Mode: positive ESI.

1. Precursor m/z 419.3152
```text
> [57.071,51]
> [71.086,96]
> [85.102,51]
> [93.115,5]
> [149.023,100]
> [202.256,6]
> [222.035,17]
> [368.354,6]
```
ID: Ion C26H43O4+, likely [M+H]+ of C26H42O4; structure open. Likely class: Benzene and substituted derivatives. Elutes at 4.5 min.
Peak formulas, by exact mass: 149.023 C8H5O3+; 85.102 C6H13+; 71.086 C5H11+; 57.071 C4H9+
Candidates for C26H42O4 [M+H]+, with the chance of each: Diisononyl phthalate, CC(C)CCCCCCOC(=O)c1ccccc1C(=O)OCCCCCCC(C)C, p=0.30; Bis(3,5,5-trimethylhexyl) phthalate, CC(CCOC(=O)c1ccccc1C(=O)OCCC(C)CC(C)(C)C)CC(C)(C)C, p=0.05; bis(2,4-dimethylheptyl) benzene-1,2-dicarboxylate, CCCC(C)CC(C)COC(=O)c1ccccc1C(=O)OCC(C)CC(C)CCC, p=0.03; not listed, p=0.62

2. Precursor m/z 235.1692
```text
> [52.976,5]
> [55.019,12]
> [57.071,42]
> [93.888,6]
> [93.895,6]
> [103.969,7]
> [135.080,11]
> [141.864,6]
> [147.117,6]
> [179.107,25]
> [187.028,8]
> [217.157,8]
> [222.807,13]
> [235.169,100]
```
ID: Neutral losses: C4H8 to 179.107. Low-mass fragments fit 147.117 C11H15+, 135.080 C9H11O+. No formula scored well. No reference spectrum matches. Elutes at 4.2 min.

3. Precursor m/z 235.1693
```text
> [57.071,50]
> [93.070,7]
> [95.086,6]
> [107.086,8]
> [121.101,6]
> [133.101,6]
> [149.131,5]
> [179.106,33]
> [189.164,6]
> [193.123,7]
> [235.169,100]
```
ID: Tentatively 3,5-Ditert-butyl-4-hydroxybenzaldehyde, CC(C)(C)c1cc(C=O)cc(C(C)(C)C)c1O (C15H22O2, [M+H]+). Elutes at 4.5 min.
Peak formulas, by exact mass: 235.169 precursor; 193.123 C12H17O2+ (C3H6 lost); 189.164 C14H21+ (CH2O2 lost); 179.106 C11H15O2+ (C4H8 lost); 133.101 C10H13+; 121.101 C9H13+; 107.086 C8H11+; 95.086 C7H11+; 93.070 C7H9+; 57.071 C4H9+
Candidates for C15H22O2 [M+H]+, with the chance of each: 3,5-Ditert-butyl-4-hydroxybenzaldehyde, CC(C)(C)c1cc(C=O)cc(C(C)(C)C)c1O, p=0.63; 3,5-Di-tert-butylsalicylaldehyde, CC(C)(C)c1cc(C=O)c(O)c(C(C)(C)C)c1, p=0.06; not listed, p=0.31

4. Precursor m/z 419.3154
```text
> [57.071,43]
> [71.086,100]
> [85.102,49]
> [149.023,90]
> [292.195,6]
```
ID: Ion C26H43O4+, likely [M+H]+ of C26H42O4; structure open. Likely class: Benzene and substituted derivatives. Elutes at 4.5 min.
Peak formulas, by exact mass: 149.023 C8H5O3+; 85.102 C6H13+; 71.086 C5H11+; 57.071 C4H9+
Candidates for C26H42O4 [M+H]+, with the chance of each: Diisononyl phthalate, CC(C)CCCCCCOC(=O)c1ccccc1C(=O)OCCCCCCC(C)C, p=0.30; Bis(3,5,5-trimethylhexyl) phthalate, CC(CCOC(=O)c1ccccc1C(=O)OCCC(C)CC(C)(C)C)CC(C)(C)C, p=0.05; bis(2,4-dimethylheptyl) benzene-1,2-dicarboxylate, CCCC(C)CC(C)COC(=O)c1ccccc1C(=O)OCC(C)CC(C)CCC, p=0.03; not listed, p=0.62

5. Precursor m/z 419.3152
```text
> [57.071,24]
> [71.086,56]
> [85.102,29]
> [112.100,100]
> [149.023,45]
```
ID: Ion C26H43O4+, likely [M+H]+ of C26H42O4; structure open. Likely class: Benzene and substituted derivatives. Elutes at 4.2 min.
Peak formulas, by exact mass: 149.023 C8H5O3+; 85.102 C6H13+; 71.086 C5H11+; 57.071 C4H9+
Candidates for C26H42O4 [M+H]+, with the chance of each: Maxacalcitol, C=C1C(=CC=C2CCCC3(C)C2CCC3C(C)OCCC(C)(C)O)CC(O)CC1O, p=0.30; Diisononyl phthalate, CC(C)CCCCCCOC(=O)c1ccccc1C(=O)OCCCCCCC(C)C, p=0.14; Octyl decyl phthalate, CCCCCCCCCCOC(=O)c1ccccc1C(=O)OCCCCCCCC, p=0.08; Dinonyl phthalate, CCCCCCCCCOC(=O)c1ccccc1C(=O)OCCCCCCCCC, p=0.04; bis(2-ethylheptyl) benzene-1,2-dicarboxylate, CCCCCC(CC)COC(=O)c1ccccc1C(=O)OCC(CC)CCCCC, p=0.03; not listed, p=0.41

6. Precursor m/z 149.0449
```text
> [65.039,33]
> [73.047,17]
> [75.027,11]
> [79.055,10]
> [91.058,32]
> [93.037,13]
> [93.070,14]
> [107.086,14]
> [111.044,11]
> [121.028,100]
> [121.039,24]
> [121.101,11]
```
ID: Low-mass fragments fit 111.044 C6H7O2+, 79.055 C6H7+. No formula scored well. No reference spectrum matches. Elutes at 4.3 min.

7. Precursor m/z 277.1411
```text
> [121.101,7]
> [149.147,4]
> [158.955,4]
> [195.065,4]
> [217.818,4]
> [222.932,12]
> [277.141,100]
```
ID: The ion is C14H22NaO4+. Another ion of the same compound would help confirm this. Elutes at 4.1 min.

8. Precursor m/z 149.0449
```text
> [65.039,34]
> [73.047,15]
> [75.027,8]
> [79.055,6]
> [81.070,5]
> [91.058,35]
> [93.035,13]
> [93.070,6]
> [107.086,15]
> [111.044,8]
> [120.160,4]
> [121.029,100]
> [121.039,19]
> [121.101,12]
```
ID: Low-mass fragments fit 111.044 C6H7O2+, 79.055 C6H7+. No formula scored well. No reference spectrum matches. Elutes at 4.2 min.

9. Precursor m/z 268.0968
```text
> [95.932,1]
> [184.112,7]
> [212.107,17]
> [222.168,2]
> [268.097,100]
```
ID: The ion is C16H14NO3+. Likely class: Coumarins and derivatives. Elutes at 4.4 min.
Peak formulas, by exact mass: 268.097 precursor; 212.107 C14H14NO+ (C2O2 lost); 184.112 C13H14N+ (C3O3 lost)
Candidates for C16H15NO4 [M+H-H2O]+, with the chance of each: Coumarin 343, O=C(O)c1cc2cc3c4c(c2oc1=O)CCCN4CCC3, p=0.30; not listed, p=0.70

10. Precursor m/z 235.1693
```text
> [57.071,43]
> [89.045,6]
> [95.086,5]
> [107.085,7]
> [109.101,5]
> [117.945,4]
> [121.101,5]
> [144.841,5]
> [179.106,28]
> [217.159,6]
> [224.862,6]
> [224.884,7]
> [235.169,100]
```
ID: Tentatively 3,5-Ditert-butyl-4-hydroxybenzaldehyde, CC(C)(C)c1cc(C=O)cc(C(C)(C)C)c1O (C15H22O2, [M+H]+). Elutes at 4.3 min.
Peak formulas, by exact mass: 235.169 precursor; 217.159 C15H21O+ (H2O lost); 179.106 C11H15O2+ (C4H8 lost); 121.101 C9H13+; 109.101 C8H13+; 107.085 C8H11+; 95.086 C7H11+; 57.071 C4H9+
Candidates for C15H22O2 [M+H]+, with the chance of each: 3,5-Ditert-butyl-4-hydroxybenzaldehyde, CC(C)(C)c1cc(C=O)cc(C(C)(C)C)c1O, p=0.61; 3,5-Di-tert-butylsalicylaldehyde, CC(C)(C)c1cc(C=O)c(O)c(C(C)(C)C)c1, p=0.06; not listed, p=0.33

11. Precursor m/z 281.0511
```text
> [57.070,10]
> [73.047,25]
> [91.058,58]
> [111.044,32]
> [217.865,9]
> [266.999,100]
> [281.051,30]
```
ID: Likely siloxane background ion. Elutes at 4.4 min.

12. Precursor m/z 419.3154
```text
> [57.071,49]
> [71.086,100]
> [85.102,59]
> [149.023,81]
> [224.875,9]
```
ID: Ion C26H43O4+, likely [M+H]+ of C26H42O4; structure open. Likely class: Benzene and substituted derivatives. Elutes at 4.0 min.
Peak formulas, by exact mass: 149.023 C8H5O3+; 85.102 C6H13+; 71.086 C5H11+; 57.071 C4H9+
Candidates for C26H42O4 [M+H]+, with the chance of each: Diisononyl phthalate, CC(C)CCCCCCOC(=O)c1ccccc1C(=O)OCCCCCCC(C)C, p=0.30; Bis(3,5,5-trimethylhexyl) phthalate, CC(CCOC(=O)c1ccccc1C(=O)OCCC(C)CC(C)(C)C)CC(C)(C)C, p=0.05; bis(2,4-dimethylheptyl) benzene-1,2-dicarboxylate, CCCC(C)CC(C)COC(=O)c1ccccc1C(=O)OCC(C)CC(C)CCC, p=0.03; not listed, p=0.62

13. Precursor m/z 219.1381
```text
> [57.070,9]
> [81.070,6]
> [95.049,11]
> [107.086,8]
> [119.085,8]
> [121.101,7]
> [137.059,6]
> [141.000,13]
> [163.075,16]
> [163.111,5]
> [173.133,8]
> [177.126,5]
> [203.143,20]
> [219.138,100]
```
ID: The ion is C14H19O2+. Elutes at 4.3 min.
Peak formulas, by exact mass: 219.138 precursor; 173.133 C13H17+ (CH2O2 lost); 163.075 C10H11O2+ (C4H8 lost); 137.059 C8H9O2+ (C6H10 lost); 121.101 C9H13+ (C5H6O2 lost); 119.085 C9H11+; 107.086 C8H11+; 95.049 C6H7O+; 81.070 C6H9+; 57.070 C4H9+

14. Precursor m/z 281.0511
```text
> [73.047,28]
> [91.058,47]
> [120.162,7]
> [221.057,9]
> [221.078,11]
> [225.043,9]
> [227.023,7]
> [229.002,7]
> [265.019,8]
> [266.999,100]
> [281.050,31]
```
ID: Likely siloxane background ion. Elutes at 4.0 min.

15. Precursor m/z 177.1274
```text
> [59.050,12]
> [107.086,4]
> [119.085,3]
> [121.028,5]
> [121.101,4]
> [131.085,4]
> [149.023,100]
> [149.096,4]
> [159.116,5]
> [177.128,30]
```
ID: The ion is C12H17O+. Another ion of the same compound would help confirm this. Some main peaks are unassigned, so the spectrum may be mixed. Elutes at 4.2 min.

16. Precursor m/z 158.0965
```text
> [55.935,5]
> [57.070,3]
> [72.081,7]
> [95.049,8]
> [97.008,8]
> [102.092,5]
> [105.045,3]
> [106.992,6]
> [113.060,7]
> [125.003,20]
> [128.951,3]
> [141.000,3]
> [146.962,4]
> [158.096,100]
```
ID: Low-mass fragments fit 57.070 C4H9+. No formula scored well. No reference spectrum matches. Elutes at 4.0 min.

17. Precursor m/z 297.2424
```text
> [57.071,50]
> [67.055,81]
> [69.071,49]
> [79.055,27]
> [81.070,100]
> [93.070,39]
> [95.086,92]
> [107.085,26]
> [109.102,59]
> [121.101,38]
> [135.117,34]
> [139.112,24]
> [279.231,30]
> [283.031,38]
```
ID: A weak lead: FA 18:1;O2, C18H34O4, [M+H-H2O]+. Elutes at 4.4 min.
Peak formulas, by exact mass: 139.112 C9H15O+; 135.117 C10H15+; 121.101 C9H13+; 109.102 C8H13+; 107.085 C8H11+; 95.086 C7H11+; 93.070 C7H9+; 81.070 C6H9+; 79.055 C6H7+; 69.071 C5H9+; 67.055 C5H7+; 57.071 C4H9+

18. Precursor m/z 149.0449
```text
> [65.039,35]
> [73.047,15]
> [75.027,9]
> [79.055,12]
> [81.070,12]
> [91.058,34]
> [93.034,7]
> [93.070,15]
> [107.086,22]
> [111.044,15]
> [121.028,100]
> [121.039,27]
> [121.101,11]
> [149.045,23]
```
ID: Low-mass fragments fit 121.039 C6H5N2O+, 111.044 C6H7O2+, 79.055 C6H7+. No formula scored well. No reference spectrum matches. Elutes at 4.1 min.

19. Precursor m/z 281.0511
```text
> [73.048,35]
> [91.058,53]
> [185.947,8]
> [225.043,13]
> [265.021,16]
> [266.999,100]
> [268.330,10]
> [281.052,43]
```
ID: Likely siloxane background ion. Elutes at 4.2 min.

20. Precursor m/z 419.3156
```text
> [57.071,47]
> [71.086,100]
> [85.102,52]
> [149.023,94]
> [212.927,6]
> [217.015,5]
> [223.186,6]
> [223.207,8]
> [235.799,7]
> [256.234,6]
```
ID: Ion C26H43O4+, likely [M+H]+ of C26H42O4; structure open. Likely class: Benzene and substituted derivatives. Elutes at 4.1 min.
Peak formulas, by exact mass: 149.023 C8H5O3+; 85.102 C6H13+; 71.086 C5H11+; 57.071 C4H9+
Candidates for C26H42O4 [M+H]+, with the chance of each: Diisononyl phthalate, CC(C)CCCCCCOC(=O)c1ccccc1C(=O)OCCCCCCC(C)C, p=0.30; Bis(3,5,5-trimethylhexyl) phthalate, CC(CCOC(=O)c1ccccc1C(=O)OCCC(C)CC(C)(C)C)CC(C)(C)C, p=0.05; bis(2,4-dimethylheptyl) benzene-1,2-dicarboxylate, CCCC(C)CC(C)COC(=O)c1ccccc1C(=O)OCC(C)CC(C)CCC, p=0.03; not listed, p=0.62

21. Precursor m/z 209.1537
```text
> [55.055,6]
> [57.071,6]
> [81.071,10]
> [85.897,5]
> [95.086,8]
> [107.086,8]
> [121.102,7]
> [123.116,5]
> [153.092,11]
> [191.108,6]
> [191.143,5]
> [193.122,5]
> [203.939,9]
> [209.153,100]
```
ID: Ion C13H21O2+, likely [M+H]+ of C13H20O2; structure open. Elutes at 4.4 min.
Peak formulas, by exact mass: 209.153 precursor; 191.143 C13H19O+ (H2O lost); 153.092 C9H13O2+ (C4H8 lost); 121.102 C9H13+ (C4H8O2 lost); 107.086 C8H11+; 95.086 C7H11+; 81.071 C6H9+; 57.071 C4H9+; 55.055 C4H7+
Candidates for C13H20O2 [M+H]+, with the chance of each: CC(=O)C=CC12OC1(C)CCCC2(C)C, p=0.25; not listed, p=0.75

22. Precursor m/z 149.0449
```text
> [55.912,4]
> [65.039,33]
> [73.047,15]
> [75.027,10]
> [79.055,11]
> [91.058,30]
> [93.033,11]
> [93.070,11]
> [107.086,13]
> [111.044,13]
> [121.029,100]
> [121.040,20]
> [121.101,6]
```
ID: Low-mass fragments fit 121.040 C6H5N2O+, 111.044 C6H7O2+, 79.055 C6H7+. No formula scored well. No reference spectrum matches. Elutes at 4.4 min.

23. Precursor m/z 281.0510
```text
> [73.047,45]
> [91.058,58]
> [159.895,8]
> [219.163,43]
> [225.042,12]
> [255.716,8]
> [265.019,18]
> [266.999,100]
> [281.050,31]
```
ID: Likely siloxane background ion. Elutes at 4.1 min.

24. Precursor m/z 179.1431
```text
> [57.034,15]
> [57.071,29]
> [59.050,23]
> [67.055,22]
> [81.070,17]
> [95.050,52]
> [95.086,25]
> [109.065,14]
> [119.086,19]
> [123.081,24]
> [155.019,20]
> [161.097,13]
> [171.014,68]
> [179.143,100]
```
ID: Ion C12H19O+, likely [M+H]+ of C12H18O; structure open. Elutes at 4.4 min.
Peak formulas, by exact mass: 179.143 precursor; 123.081 C8H11O+ (C4H8 lost); 119.086 C9H11+ (C3H8O lost); 109.065 C7H9O+ (C5H10 lost); 95.086 C7H11+ (C5H8O lost); 95.050 C6H7O+ (C6H12 lost); 81.070 C6H9+ (C6H10O lost); 67.055 C5H7+; 59.050 C3H7O+; 57.071 C4H9+; 57.034 C3H5O+
Candidates for C12H18O [M+H]+, with the chance of each: Propofol, CC(C)c1cccc(C(C)C)c1O, p=0.41; 2,5-Diisopropylphenol, CC(C)c1ccc(C(C)C)c(O)c1, p=0.08; 5,9-dimethyldeca-4,8-dien-1-yn-3-ol, C#CC(O)C=C(C)CCC=C(C)C, p=0.03; p-Hydroxydiisopropylbenzene, CC(C)c1ccc(C(C)(C)O)cc1, p=0.03; not listed, p=0.45

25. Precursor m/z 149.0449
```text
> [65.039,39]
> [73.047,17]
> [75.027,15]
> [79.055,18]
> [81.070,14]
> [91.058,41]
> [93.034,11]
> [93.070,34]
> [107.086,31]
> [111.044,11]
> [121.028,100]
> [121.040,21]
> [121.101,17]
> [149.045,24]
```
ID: Low-mass fragments fit 121.040 C6H5N2O+, 111.044 C6H7O2+, 79.055 C6H7+. No formula scored well. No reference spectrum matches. Elutes at 4.0 min.

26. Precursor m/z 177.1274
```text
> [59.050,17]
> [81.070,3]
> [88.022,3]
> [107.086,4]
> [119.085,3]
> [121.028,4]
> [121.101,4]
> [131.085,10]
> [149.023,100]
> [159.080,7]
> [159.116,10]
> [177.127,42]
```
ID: The ion is C12H17O+. This scan alone may not settle the call. Some main peaks are unassigned, so the spectrum may be mixed. Elutes at 4.0 min.

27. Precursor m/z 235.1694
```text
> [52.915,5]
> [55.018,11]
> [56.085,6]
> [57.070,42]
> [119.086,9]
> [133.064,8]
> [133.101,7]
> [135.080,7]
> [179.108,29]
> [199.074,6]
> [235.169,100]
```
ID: Likely 3,5-Ditert-butyl-4-hydroxybenzaldehyde, CC(C)(C)c1cc(C=O)cc(C(C)(C)C)c1O (C15H22O2, [M+H]+). Elutes at 4.0 min.
Peak formulas, by exact mass: 235.169 precursor; 179.108 C11H15O2+ (C4H8 lost); 135.080 C9H11O+; 133.101 C10H13+; 119.086 C9H11+; 57.070 C4H9+; 55.018 C3H3O+
Candidates for C15H22O2 [M+H]+, with the chance of each: 3,5-Ditert-butyl-4-hydroxybenzaldehyde, CC(C)(C)c1cc(C=O)cc(C(C)(C)C)c1O, p=0.75; 3,5-Di-tert-butylsalicylaldehyde, CC(C)(C)c1cc(C=O)c(O)c(C(C)(C)C)c1, p=0.04; not listed, p=0.21

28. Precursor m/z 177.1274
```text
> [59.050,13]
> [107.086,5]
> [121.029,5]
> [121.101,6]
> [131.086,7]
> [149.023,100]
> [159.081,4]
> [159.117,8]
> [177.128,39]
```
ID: The ion is C12H17O+. Some main peaks are unassigned, so the spectrum may be mixed. Elutes at 4.1 min.

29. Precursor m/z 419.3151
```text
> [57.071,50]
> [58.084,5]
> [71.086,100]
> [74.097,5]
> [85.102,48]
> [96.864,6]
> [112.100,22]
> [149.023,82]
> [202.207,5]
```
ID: Ion C26H43O4+, likely [M+H]+ of C26H42O4; structure open. Likely class: Benzene and substituted derivatives. Elutes at 4.3 min.
Peak formulas, by exact mass: 149.023 C8H5O3+; 85.102 C6H13+; 71.086 C5H11+; 57.071 C4H9+
Candidates for C26H42O4 [M+H]+, with the chance of each: Diisononyl phthalate, CC(C)CCCCCCOC(=O)c1ccccc1C(=O)OCCCCCCC(C)C, p=0.30; Bis(3,5,5-trimethylhexyl) phthalate, CC(CCOC(=O)c1ccccc1C(=O)OCCC(C)CC(C)(C)C)CC(C)(C)C, p=0.05; bis(2,4-dimethylheptyl) benzene-1,2-dicarboxylate, CCCC(C)CC(C)COC(=O)c1ccccc1C(=O)OCC(C)CC(C)CCC, p=0.03; not listed, p=0.62

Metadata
Mass spectrometer: Q Exactive HF
Run type: pooled QC
Project: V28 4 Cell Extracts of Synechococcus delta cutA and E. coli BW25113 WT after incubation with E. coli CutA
